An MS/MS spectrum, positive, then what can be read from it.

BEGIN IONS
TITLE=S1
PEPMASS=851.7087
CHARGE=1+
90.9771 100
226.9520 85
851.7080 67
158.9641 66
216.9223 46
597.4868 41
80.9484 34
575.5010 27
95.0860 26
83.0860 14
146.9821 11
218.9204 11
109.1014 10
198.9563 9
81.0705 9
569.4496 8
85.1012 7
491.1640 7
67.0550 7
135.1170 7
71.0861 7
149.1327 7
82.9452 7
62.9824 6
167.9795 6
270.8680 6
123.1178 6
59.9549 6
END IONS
Ion formula probably C53H96NaO6+. Some main peaks are unassigned, so the spectrum may be mixed. RT = 77.5 min

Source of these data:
Sample origin: Bathymodiolus puteoserpentis
MS platform: Q Exactive
Preparation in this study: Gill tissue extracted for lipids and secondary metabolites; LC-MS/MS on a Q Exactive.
Sample: material: gill tissue
Project: Bathymodiolus comp
